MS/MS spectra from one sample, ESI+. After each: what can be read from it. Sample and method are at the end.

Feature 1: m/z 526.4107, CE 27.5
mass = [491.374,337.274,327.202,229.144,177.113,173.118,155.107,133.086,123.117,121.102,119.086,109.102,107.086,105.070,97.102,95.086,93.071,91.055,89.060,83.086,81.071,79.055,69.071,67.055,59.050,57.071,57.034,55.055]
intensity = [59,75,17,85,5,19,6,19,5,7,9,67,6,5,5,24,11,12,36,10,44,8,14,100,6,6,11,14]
Ion formula probably C30H56NO6+.
Peak assignments: m/z 55.055 C4H7+ | m/z 57.034 C3H5O+ | m/z 57.071 C4H9+ | m/z 59.050 C3H7O+ | m/z 67.055 C5H7+ | m/z 69.071 C5H9+ | m/z 79.055 C6H7+ | m/z 81.071 C6H9+ | m/z 83.086 C6H11+ | m/z 91.055 C7H7+ | m/z 93.071 C7H9+ | m/z 95.086 C7H11+ | m/z 97.102 C7H13+ | m/z 105.070 C8H9+ | m/z 107.086 C8H11+ | m/z 109.102 C8H13+ | m/z 119.086 C9H11+ | m/z 121.102 C9H13+ | m/z 123.117 C9H15+ | m/z 155.107 C9H15O2+ | m/z 173.118 C9H17O3+ | m/z 229.144 C12H21O4+ | m/z 337.274 C21H37O3+ | m/z 491.374 C30H51O5+

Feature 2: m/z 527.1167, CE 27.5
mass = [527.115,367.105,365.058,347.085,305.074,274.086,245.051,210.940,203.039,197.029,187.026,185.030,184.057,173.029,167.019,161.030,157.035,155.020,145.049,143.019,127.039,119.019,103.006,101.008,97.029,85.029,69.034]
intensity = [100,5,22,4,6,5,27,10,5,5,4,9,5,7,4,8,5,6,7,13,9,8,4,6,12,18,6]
Ion formula probably C24H24NaO12+.
Peak assignments: m/z 69.034 C4H5O+ | m/z 85.029 C4H5O2+ | m/z 97.029 C5H5O2+ | m/z 127.039 C6H7O3+ | m/z 143.019 C2H7O7+ | m/z 145.049 C6H9O4+ | m/z 155.020 C3H7O7+ | m/z 157.035 C3H9O7+ | m/z 167.019 C4H7O7+ | m/z 173.029 C3H9O8+ | m/z 185.030 C4H9O8+ | m/z 197.029 C5H9O8+ | m/z 203.039 C4H11O9+ | m/z 245.051 C6H13O10+ | m/z 527.115 precursor

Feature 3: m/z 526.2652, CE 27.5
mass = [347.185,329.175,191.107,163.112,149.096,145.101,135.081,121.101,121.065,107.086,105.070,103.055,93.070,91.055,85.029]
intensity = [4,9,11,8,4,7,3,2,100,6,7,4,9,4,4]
Ion formula probably C26H40NO10+.
Peak assignments: m/z 91.055 C7H7+ | m/z 93.070 C7H9+ | m/z 105.070 C8H9+ | m/z 107.086 C8H11+ | m/z 121.065 C8H9O+ | m/z 145.101 C11H13+ | m/z 163.112 C11H15O+ | m/z 191.107 C12H15O2+ | m/z 329.175 C20H25O4+

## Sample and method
Organism listed for the study: Osmanthus fragrans
Instrument: Q Exactive
Project: Reference metabolome of Osmanthus fragrans, several tissues, redundant spectra removed
